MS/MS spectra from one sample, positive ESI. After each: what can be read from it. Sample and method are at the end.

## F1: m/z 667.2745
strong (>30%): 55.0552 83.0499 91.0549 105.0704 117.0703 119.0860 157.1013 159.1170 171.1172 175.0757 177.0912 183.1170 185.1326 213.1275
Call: Candidate ion formulas, none certain: C36H43O12+ 0.61. If right, neutral C36H42O12, [M+H]+. Under C36H43O12+: main product ions: 213.1275 C15H17O+, 185.1326 C14H17+, 183.1170 C14H15+, 177.0912 C11H13O2+, 175.0757 C11H11O2+, 171.1172 C13H15+, 159.1170 C12H15+, 157.1013 C12H13+, 119.0860 C9H11+, 117.0703 C9H9+, 105.0704 C8H9+, 91.0549 C7H7+, 83.0499 C5H7O+, 55.0552 C4H7+. Energy setting: 27.5.

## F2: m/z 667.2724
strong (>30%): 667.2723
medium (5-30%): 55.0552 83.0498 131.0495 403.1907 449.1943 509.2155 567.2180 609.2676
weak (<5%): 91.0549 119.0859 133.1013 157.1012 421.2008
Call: Tentative composition C34H44NaO12+. (p = 0.61). Energy setting: 27.5.
Assigned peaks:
667.2723 C34H44NaO12+ precursor
609.2676 C32H42NaO10+ (C2H2O2 lost)
509.2155 C27H34NaO8+ (C7H10O4 lost)
449.1943 C25H30NaO6+
403.1907 C26H27O4+
157.1012 C12H13+
133.1013 C10H13+
131.0495 C9H7O+
119.0859 C9H11+
91.0549 C7H7+
83.0498 C5H7O+
55.0552 C4H7+

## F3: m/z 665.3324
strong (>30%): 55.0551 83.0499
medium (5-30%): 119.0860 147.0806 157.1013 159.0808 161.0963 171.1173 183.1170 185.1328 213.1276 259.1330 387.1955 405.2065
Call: [M+H]+ of C38H48O10; a weak lead is 1-O-Deacetyl-1-O-tigloylohchinolide B, CC=C(C)C(=O)OC1C2OCC3(C)C(OC(C)=O)CC(OC(=O)C(C)=CC)C(C)(C23)C2CC(=O)OC3CC(c4ccoc4)C(C)=C3C12C or something close to it. Class: Prenol lipids. (p = 0.50). Energy setting: 27.5.
Assigned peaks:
405.2065 C26H29O4+
387.1955 C26H27O3+
259.1330 C16H19O3+
213.1276 C15H17O+
185.1328 C14H17+
183.1170 C14H15+
171.1173 C13H15+
161.0963 C11H13O+
159.0808 C11H11O+
157.1013 C12H13+
147.0806 C10H11O+
119.0860 C9H11+
83.0499 C5H7O+
55.0551 C4H7+

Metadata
Organism listed for the study: Melia azedarach
MS platform: Q Exactive
Project: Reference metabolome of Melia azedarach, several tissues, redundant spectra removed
